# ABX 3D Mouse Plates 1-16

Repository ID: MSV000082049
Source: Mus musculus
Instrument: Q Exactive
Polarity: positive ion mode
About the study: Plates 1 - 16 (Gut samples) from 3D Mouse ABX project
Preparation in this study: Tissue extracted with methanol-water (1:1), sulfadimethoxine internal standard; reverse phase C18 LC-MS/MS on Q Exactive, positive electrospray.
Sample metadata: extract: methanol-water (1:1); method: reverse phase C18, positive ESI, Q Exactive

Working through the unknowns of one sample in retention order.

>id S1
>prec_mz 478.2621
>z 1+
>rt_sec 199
70.0655 : 373 "C4H8N+"
72.0812 : 200 "C4H10N+"
86.0965 : 999 "C5H12N+"
101.0711 : 134
110.0715 : 130
116.0707 : 462 "C5H10NO2+"
120.0808 : 576 "C8H10N+"
126.0220 : 800 "C2H8NO3S+"
157.1013 : 119 "C12H13+"
159.1177 : 116 "C12H15+"
187.1441 : 551
197.1320 : 121 "C15H17+"
199.1478 : 132 "C15H19+"
208.0639 : 192 "C7H14NO4S+"
209.1327 : 155 "C16H17+"
211.1485 : 127 "C16H19+"
215.1394 : 308
225.1630 : 146 "C17H21+"
227.1436 : 210 "C16H19O+"
235.1484 : 168 "C18H19+"
253.1595 : 127 "C18H21O+"
263.1389 : 270
317.2262 : 381 "C24H29+"
335.2371 : 787 "C24H31O+"
336.2410 : 107
353.2485 : 160 "C24H33O2+"
460.2514 : 282 "C26H38NO4S+"
478.2624 : 248 "precursor"
//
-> Composition C26H40NO5S+; not identified further. Likely class: Steroids and steroid derivatives. This scan alone may not settle the call. (p = 0.96).
Ranked candidates for C26H43NO7S [M+H-2H2O]+: 11% 7-oxo-taurodeoxycholate, CC(CCC(=O)NCCS(=O)(=O)O)C1CCC2C3C(=O)CC4CC(O)CCC4(C)C3CC(O)C12C | 89% other

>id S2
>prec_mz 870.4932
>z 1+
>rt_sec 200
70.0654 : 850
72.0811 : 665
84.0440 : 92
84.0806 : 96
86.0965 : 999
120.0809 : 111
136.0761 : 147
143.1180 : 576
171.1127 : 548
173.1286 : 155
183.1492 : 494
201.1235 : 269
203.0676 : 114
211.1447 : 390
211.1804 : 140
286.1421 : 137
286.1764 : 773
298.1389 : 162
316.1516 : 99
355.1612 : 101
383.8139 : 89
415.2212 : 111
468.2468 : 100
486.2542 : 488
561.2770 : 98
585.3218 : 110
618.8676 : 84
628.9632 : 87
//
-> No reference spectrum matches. No confident formula. Small ions: 173.1286 C8H17N2O2+, 171.1127 C8H15N2O2+, 143.1180 C7H15N2O+, 136.0761 C8H10NO+, 120.0809 C8H10N+, 86.0965 C5H12N+, 84.0806 C5H10N+, 84.0440 C4H6NO+, 72.0811 C4H10N+, 70.0654 C4H8N+. Commonly read as 86.0965 (leucine or isoleucine immonium), 70.0654 (proline immonium), though other structures fit.

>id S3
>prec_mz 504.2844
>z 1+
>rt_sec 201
60.0448 : 39
70.0655 : 541 "C4H8N+"
72.0811 : 281 "C4H10N+"
84.0444 : 78 "C4H6NO+"
84.0809 : 125 "C5H10N+"
86.0966 : 999 "C5H12N+"
87.1000 : 38
102.0551 : 84 "C4H8NO2+"
110.0713 : 125 "C5H8N3+"
112.1121 : 37
116.0707 : 263 "C5H10NO2+"
120.0809 : 373 "C8H10N+"
128.1068 : 162 "C7H14NO+"
129.1025 : 41 "C6H13N2O+"
130.0654 : 79 "C9H8N+"
159.0918 : 367 "C10H11N2+"
159.1126 : 41 "C7H15N2O2+"
169.1340 : 74 "C9H17N2O+"
173.1290 : 74 "C8H17N2O2+"
197.1288 : 34
199.1807 : 69 "C11H23N2O+"
213.1600 : 311 "C11H21N2O2+"
241.1545 : 169 "C12H21N2O3+"
241.1917 : 124 "C13H25N2O2+"
263.1395 : 146 "C14H19N2O3+"
269.1853 : 43 "C14H25N2O3+"
301.1538 : 129
318.1818 : 78 "C17H24N3O3+"
//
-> Ion formula probably C25H38N5O6+. (p = 0.69)
